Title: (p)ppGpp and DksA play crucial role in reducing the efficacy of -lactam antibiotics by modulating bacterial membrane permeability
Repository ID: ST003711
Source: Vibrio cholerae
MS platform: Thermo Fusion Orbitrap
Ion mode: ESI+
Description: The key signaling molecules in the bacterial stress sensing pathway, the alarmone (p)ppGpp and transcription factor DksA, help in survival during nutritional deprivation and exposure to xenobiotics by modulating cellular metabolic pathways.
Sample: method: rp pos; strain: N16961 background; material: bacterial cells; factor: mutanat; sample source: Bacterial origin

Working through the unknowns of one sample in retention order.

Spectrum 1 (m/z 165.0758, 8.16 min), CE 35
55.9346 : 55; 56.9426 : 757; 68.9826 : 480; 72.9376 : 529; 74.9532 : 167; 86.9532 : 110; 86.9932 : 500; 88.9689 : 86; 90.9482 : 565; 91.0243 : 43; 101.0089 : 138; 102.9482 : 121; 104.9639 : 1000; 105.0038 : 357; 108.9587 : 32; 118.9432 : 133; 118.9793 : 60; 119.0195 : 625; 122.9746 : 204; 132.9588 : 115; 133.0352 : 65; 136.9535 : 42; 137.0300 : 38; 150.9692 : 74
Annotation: Likely formula C6H12O5 ([M+H]+, ion C6H13O5+). Some main peaks are unassigned, so the spectrum may be mixed. The spectrum may be mixed.

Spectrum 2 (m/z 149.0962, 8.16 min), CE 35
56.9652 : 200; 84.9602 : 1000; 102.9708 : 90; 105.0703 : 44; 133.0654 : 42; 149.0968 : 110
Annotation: Ion formula probably C10H13O+. Some main peaks are unassigned, so the spectrum may be mixed. The spectrum may be mixed.

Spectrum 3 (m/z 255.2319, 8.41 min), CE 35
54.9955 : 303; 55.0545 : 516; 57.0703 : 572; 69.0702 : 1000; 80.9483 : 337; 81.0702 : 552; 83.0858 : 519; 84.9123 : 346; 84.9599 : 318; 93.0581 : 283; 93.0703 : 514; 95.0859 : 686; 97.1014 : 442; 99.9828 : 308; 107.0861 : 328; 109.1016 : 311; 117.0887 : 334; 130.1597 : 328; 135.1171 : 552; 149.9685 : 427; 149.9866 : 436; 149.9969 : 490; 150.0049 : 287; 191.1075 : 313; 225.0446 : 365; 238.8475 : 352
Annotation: Probably FA 16:1, C16H30O2, as [M+H]+. The spectrum may be mixed.
Annotated peaks: 55.0545: C4H7+; 57.0703: C4H9+; 69.0702: C5H9+; 81.0702: C6H9+; 83.0858: C6H11+; 93.0703: C7H9+; 95.0859: C7H11+; 97.1014: C7H13+; 107.0861: C8H11+; 109.1016: C8H13+; 135.1171: C10H15+

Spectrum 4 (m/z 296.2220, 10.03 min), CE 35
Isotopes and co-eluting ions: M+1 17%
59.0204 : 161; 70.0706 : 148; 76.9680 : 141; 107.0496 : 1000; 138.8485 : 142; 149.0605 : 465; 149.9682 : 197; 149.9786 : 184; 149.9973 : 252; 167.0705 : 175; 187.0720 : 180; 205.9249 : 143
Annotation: Ion formula probably C17H30NO3+.
Annotated peaks: 107.0496: C7H7O+; 149.0605: C9H9O2+; 167.0705: C9H11O3+

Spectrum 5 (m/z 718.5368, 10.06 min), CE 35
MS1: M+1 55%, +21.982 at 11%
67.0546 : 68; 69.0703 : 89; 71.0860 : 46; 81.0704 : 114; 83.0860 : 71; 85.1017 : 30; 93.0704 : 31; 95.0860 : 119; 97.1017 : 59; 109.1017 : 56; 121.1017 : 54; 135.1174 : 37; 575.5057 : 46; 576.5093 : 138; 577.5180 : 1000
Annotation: Ion formula C39H77NO8P+; adduct and structure open.

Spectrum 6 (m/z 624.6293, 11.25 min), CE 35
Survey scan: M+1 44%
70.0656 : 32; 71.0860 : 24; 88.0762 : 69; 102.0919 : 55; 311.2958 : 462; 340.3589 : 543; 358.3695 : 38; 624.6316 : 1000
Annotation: Tentatively 2-[2-hydroxyethyl(octadecyl)amino]ethyl octadecanoate, CCCCCCCCCCCCCCCCCCN(CCO)CCOC(=O)CCCCCCCCCCCCCCCCC or a related isomer (C40H81NO3, [M+H]+). Likely class: Fatty Acyls.
Possible structures for C40H81NO3 [M+H]+ (probability): 2-[2-hydroxyethyl(octadecyl)amino]ethyl octadecanoate, CCCCCCCCCCCCCCCCCCN(CCO)CCOC(=O)CCCCCCCCCCCCCCCCC: 0.69; none of these: 0.31
Annotated peaks: 70.0656: C4H8N+; 71.0860: C5H11+; 88.0762: C4H10NO+; 102.0919: C5H12NO+; 311.2958: C20H39O2+; 340.3589: C22H46NO+; 358.3695: C22H48NO2+; 624.6316: C40H82NO3+ (precursor)

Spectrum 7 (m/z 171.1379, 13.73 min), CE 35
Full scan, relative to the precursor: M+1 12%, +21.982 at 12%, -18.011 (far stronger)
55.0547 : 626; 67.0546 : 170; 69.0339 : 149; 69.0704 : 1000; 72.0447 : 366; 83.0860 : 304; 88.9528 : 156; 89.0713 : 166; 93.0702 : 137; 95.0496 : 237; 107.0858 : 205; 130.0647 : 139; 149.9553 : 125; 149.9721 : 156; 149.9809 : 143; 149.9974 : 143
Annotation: Likely formula C10H18O2 ([M+H]+, ion C10H19O2+).
Possible structures for C10H18O2 [M+H]+ (probability): non-8-enyl formate, C=CCCCCCCCOC=O: 0.06; 2,6-dimethylhept-5-enyl formate, CC(C)=CCCC(C)COC=O: 0.06; none of these: 0.88
Annotated peaks: 55.0547: C4H7+; 67.0546: C5H7+; 69.0339: C4H5O+; 69.0704: C5H9+; 83.0860: C6H11+; 93.0702: C7H9+; 107.0858: C8H11+
